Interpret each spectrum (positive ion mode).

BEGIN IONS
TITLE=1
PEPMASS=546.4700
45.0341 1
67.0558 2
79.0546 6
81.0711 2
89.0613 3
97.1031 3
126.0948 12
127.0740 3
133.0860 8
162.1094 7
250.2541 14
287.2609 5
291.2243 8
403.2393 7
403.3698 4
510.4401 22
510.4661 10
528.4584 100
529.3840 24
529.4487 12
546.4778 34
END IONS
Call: Tentative formulas, best first: C31H64NO6+ (score 0.89, explains 57%). The first would be C31H63NO6 as [M+H]+. If C31H64NO6+: assigned ions: 529.4487 C31H61O6+, 528.4584 C31H62NO5+, 250.2541 C17H32N+, 79.0546 C6H7+. Losses from the precursor: H2O to 528.4584. RT = 611 s

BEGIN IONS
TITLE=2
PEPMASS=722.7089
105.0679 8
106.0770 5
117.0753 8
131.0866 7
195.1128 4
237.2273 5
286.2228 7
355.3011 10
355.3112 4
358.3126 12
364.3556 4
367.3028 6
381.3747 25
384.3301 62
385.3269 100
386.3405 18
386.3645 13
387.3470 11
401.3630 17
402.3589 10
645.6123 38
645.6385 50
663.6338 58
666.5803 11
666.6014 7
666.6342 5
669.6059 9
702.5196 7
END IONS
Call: Losses from the precursor: C3H9N to 663.6338. Small ions: 131.0866 C10H11+. RT = 610 s

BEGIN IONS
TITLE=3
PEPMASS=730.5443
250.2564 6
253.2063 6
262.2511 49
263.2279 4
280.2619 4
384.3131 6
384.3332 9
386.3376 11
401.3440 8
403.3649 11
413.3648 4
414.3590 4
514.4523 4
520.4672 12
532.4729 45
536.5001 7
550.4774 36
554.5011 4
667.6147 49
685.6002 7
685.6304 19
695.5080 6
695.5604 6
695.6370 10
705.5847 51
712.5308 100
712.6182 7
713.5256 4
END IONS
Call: Ion C40H76NO10+, likely [M+H]+ of C40H75NO10; structure open. RT = 612 s.
Structure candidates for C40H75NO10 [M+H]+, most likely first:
  CCCCCC=CCCCCCC=CCC(O)C(COC1OC(OCO)C(O)C(O)C1O)NC(=O)C(O)CCCCCCCCCCCCCC 5%
  other 95%
Peaks:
  262.2511: C18H32N+
  384.3131: C22H42NO4+
  401.3440: C27H45O2+
  514.4523: C30H60NO5+
  532.4729: C34H62NO3+
  536.5001: C34H66NO3+
  695.5080: C40H71O9+ (loss of H2O + NH3)
  712.5308: C40H74NO9+ (loss of H2O)
  713.5256: C40H73O10+ (loss of NH3)

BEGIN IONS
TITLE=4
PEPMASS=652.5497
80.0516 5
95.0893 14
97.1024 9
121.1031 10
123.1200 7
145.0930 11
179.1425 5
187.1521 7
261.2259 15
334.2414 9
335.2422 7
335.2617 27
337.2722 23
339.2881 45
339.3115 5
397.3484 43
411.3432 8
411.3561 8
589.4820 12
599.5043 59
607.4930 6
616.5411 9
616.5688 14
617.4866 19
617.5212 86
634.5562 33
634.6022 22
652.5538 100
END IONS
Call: Ion formula probably C39H74NO6+. RT = 611 s

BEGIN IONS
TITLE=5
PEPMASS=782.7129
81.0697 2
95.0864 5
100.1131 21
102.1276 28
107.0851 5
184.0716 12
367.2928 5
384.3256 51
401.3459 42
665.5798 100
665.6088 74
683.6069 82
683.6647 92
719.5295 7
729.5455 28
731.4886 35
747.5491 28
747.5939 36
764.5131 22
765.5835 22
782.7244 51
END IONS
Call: Small ions: 102.1276 C6H16N+, 100.1131 C6H14N+, 95.0864 C7H11+. RT = 608 s

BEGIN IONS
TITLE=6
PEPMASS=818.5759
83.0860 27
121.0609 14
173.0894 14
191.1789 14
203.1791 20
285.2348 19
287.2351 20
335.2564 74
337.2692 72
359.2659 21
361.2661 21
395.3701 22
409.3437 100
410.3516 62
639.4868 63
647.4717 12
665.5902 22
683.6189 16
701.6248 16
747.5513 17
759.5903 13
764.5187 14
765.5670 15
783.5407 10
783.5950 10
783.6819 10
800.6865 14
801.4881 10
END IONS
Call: Losses from the precursor: H2O + NH3 to 783.5407. Small ions: 83.0860 C6H11+. RT = 612 s

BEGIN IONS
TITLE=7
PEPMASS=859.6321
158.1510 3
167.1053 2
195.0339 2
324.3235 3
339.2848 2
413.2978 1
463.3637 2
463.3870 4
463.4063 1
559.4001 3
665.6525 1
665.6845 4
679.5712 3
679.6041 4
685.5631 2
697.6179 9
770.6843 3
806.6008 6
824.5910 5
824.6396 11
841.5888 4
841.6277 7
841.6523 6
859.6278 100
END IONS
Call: Losses from the precursor: H2O to 841.6277, H2O + NH3 to 824.5910, C6H12O6 to 679.5712. RT = 610 s

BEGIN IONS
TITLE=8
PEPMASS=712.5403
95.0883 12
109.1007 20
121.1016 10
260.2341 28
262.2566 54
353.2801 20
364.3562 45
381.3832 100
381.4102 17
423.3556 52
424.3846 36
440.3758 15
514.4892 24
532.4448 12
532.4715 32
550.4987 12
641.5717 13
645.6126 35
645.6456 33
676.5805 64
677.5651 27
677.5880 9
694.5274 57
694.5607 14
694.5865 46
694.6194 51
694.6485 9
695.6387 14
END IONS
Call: Ion formula probably C40H74NO9+. This scan alone may not settle the call. RT = 611 s

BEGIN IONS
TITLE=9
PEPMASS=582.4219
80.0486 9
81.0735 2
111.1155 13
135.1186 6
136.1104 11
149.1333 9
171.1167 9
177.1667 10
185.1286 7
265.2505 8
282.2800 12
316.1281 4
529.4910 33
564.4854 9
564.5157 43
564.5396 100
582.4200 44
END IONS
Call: Small ions: 149.1333 C11H17+, 135.1186 C10H15+, 111.1155 C8H15+. RT = 609 s

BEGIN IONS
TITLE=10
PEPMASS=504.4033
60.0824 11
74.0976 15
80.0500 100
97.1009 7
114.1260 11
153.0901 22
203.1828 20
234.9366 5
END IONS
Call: Small ions: 97.1009 C7H13+, 80.0500 C5H6N+, 74.0976 C4H12N+, 60.0824 C3H10N+. RT = 608 s

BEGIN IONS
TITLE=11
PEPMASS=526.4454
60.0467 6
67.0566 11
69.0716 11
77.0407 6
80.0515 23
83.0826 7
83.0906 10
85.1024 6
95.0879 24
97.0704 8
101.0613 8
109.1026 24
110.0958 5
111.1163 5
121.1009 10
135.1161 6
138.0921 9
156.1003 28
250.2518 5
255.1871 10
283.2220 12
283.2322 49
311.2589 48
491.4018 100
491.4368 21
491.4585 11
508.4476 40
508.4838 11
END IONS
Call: Ion formula probably C31H60NO5+. RT = 609 s

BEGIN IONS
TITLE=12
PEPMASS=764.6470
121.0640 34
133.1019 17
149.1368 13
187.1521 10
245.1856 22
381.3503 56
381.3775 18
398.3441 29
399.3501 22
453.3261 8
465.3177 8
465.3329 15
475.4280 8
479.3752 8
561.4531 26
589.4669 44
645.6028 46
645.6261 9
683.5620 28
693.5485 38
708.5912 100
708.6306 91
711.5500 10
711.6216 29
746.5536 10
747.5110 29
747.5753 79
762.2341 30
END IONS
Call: Small ions: 133.1019 C10H13+. RT = 610 s

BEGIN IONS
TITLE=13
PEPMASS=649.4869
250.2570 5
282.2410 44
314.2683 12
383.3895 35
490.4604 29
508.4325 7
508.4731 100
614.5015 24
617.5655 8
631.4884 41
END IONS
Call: Ion formula probably C40H66NaO5+. This ion alone may not settle the call. RT = 612 s

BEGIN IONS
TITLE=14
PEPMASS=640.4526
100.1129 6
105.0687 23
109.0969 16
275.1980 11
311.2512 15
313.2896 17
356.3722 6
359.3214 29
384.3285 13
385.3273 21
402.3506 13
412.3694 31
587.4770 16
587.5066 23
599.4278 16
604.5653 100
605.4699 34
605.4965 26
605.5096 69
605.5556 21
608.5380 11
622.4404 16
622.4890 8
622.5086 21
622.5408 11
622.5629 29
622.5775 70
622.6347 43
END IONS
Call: Ion formula probably C37H63NNaO6+. This ion alone may not settle the call. RT = 609 s

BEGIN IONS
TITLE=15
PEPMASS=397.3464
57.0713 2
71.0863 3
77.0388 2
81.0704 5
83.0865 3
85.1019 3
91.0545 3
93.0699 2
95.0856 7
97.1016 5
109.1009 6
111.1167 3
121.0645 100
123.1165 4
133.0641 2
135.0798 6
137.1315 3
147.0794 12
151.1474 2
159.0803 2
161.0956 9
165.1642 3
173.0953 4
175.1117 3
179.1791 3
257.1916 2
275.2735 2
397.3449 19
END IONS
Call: Ion C28H45O+, likely [M+H]+ of C28H44O; structure open. RT = 611 s.
Structure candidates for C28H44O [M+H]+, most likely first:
  CC(C)C(C)CCC(C)C1CCC2C3CCC4=CC(=O)C=CC4(C)C3CCC12C (in silico) 10%
  CCC(CCC(C)C1CCC2C1CCC1C2CCC2=CC(=O)C=CC21C)C(C)C 6%
  other 84%
Peaks:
  81.0704: C6H9+
  95.0856: C7H11+
  97.1016: C7H13+
  109.1009: C8H13+
  121.0645: C8H9O+
  135.0798: C9H11O+
  147.0794: C10H11O+
  161.0956: C11H13O+
  397.3449: precursor

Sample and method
Source given for the study: unidentified soil organisms
Instrument: TripleTOF 5600
Method: positive mode, TripleTOF 5600
Material: soil
Study: Nitrogen deposition soil samples
Tags: untargeted soil metabolomics
